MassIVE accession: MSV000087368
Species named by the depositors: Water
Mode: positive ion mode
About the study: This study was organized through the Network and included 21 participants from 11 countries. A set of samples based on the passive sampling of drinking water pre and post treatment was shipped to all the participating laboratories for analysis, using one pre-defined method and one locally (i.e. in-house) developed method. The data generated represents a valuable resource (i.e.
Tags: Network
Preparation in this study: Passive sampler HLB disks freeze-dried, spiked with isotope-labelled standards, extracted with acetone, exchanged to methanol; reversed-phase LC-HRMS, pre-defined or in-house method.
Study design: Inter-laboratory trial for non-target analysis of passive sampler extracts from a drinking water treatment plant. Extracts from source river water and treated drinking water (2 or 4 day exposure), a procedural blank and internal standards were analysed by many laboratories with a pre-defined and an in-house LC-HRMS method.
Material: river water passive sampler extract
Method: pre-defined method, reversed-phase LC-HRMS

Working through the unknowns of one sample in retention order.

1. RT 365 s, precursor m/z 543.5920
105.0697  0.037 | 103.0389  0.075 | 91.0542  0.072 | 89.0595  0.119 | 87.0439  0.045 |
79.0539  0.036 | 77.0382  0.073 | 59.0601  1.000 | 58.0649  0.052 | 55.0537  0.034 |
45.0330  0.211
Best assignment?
By mass alone: 103.0389 C4H7O3+, 91.0542 C7H7+, 89.0595 C4H9O2+, 77.0382 C6H5+, 59.0601 C2H7N2+, 58.0649 C3H8N+. Formula: undetermined. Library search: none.

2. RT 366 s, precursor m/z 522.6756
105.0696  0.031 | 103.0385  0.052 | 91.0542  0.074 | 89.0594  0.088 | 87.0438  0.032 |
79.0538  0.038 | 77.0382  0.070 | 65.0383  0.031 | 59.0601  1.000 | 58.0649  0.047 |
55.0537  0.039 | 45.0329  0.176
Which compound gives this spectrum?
By mass alone: 91.0542 C7H7+, 89.0594 C4H9O2+, 77.0382 C6H5+, 59.0601 C2H7N2+. Formula: undetermined. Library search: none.

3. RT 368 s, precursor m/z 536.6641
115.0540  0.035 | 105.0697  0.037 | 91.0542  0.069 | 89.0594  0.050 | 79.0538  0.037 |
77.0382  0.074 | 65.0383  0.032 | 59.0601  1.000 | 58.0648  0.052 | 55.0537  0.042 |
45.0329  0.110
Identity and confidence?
By mass alone: 91.0542 C7H7+, 89.0594 C4H9O2+, 77.0382 C6H5+, 59.0601 C2H7N2+, 58.0648 C3H8N+. Formula: undetermined. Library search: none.

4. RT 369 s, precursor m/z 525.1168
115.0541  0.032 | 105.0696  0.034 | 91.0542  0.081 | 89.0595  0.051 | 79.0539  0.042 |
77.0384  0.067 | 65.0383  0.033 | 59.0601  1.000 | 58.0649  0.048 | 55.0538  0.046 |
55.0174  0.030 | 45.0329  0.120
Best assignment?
Tentative formulas, best first: C22H25N2O11S+ (78% of fragment height). If right, neutral C22H24N2O11S, [M+H]+. If C22H25N2O11S+: fragments: 91.0542 C7H7+, 89.0595 C4H9O2+, 79.0539 C6H7+, 77.0384 C6H5+, 59.0601 C2H7N2+, 58.0649 C3H8N+, 55.0538 C4H7+, 45.0329 C2H5O+. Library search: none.

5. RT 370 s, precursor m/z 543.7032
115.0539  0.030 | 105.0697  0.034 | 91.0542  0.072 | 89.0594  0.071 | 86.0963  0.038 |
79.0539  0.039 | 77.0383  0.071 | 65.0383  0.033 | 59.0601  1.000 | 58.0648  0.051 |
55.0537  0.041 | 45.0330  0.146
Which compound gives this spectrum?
By mass alone: 91.0542 C7H7+, 89.0594 C4H9O2+, 77.0383 C6H5+, 59.0601 C2H7N2+, 58.0648 C3H8N+. Formula: undetermined. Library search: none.

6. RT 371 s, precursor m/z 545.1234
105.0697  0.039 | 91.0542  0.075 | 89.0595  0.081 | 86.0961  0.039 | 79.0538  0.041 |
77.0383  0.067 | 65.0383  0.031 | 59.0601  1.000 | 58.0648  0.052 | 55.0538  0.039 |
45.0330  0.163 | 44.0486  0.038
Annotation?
By mass alone: 91.0542 C7H7+, 89.0595 C4H9O2+, 77.0383 C6H5+, 59.0601 C2H7N2+, 58.0648 C3H8N+. Formula: undetermined. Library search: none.

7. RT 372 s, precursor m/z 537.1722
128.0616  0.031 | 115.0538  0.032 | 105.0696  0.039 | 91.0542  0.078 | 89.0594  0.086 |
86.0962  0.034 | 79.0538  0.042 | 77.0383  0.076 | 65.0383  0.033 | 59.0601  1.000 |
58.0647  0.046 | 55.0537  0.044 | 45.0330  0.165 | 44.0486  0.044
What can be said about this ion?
By mass alone: 91.0542 C7H7+, 89.0594 C4H9O2+, 77.0383 C6H5+, 59.0601 C2H7N2+. Formula: undetermined. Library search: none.

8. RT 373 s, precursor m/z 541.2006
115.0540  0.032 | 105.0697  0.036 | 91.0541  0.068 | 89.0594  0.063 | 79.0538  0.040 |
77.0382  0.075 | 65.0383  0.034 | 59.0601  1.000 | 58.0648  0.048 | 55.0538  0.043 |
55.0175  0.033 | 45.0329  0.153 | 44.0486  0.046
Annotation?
By mass alone: 91.0541 C7H7+, 89.0594 C4H9O2+, 59.0601 C2H7N2+. Formula: undetermined. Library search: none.

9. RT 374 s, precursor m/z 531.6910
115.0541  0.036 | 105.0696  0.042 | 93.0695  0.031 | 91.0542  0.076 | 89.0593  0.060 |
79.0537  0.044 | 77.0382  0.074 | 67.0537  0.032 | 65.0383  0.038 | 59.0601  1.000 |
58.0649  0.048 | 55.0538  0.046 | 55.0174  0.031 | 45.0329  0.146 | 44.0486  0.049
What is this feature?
By mass alone: 91.0542 C7H7+, 89.0593 C4H9O2+, 77.0382 C6H5+, 59.0601 C2H7N2+. Formula: undetermined. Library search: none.

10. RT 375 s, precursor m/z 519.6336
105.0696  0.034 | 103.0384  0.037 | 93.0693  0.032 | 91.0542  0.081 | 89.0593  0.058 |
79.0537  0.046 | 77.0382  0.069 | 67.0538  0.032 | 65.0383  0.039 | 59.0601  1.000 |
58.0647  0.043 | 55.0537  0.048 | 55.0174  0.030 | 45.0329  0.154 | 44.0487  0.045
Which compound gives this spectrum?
By mass alone: 91.0542 C7H7+, 89.0593 C4H9O2+, 77.0382 C6H5+, 59.0601 C2H7N2+. Formula: undetermined. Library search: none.

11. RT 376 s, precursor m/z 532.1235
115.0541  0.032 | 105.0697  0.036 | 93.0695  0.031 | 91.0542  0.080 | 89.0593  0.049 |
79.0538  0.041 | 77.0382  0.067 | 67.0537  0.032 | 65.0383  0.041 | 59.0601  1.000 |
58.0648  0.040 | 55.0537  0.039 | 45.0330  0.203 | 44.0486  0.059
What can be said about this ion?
By mass alone: 91.0542 C7H7+, 77.0382 C6H5+, 59.0601 C2H7N2+. Formula: undetermined. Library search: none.

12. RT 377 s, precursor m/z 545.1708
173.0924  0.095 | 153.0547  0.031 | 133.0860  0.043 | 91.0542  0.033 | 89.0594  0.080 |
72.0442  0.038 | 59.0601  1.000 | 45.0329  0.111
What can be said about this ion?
Tentative formulas, best first: C23H23F2N8O6+ (86% of fragment height); C33H25N2O6+ (76% of fragment height). If right, neutral C23H22F2N8O6, [M+H]+. If C23H23F2N8O6+: main product ions: 173.0924 C7H13N2O3+, 59.0601 C2H7N2+, 45.0329 C2H5O+. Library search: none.

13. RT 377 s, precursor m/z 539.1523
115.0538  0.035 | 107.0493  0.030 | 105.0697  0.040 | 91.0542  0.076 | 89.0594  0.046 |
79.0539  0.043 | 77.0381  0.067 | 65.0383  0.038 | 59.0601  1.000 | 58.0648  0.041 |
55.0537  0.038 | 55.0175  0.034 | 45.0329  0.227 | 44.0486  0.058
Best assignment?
By mass alone: 91.0542 C7H7+, 59.0601 C2H7N2+. Formula: undetermined. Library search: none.

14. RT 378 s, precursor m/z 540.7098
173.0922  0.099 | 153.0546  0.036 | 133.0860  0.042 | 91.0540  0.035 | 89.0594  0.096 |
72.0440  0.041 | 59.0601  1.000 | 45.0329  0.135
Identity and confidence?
By mass alone: 173.0922 C7H13N2O3+, 89.0594 C4H9O2+, 59.0601 C2H7N2+. Formula: undetermined. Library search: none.

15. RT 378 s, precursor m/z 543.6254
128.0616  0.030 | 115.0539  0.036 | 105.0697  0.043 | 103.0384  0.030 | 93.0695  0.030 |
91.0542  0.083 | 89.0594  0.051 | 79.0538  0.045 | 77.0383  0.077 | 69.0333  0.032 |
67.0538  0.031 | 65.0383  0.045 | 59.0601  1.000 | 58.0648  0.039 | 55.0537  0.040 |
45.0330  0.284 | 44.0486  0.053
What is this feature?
By mass alone: 91.0542 C7H7+, 89.0594 C4H9O2+, 77.0383 C6H5+, 59.0601 C2H7N2+. Formula: undetermined. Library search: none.

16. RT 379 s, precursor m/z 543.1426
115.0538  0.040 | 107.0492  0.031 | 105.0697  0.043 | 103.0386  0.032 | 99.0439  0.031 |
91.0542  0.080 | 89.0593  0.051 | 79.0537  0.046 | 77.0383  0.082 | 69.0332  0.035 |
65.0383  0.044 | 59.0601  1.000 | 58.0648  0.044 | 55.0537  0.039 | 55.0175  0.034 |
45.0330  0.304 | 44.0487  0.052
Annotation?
By mass alone: 91.0542 C7H7+, 89.0593 C4H9O2+, 77.0383 C6H5+, 59.0601 C2H7N2+. Formula: undetermined. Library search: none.
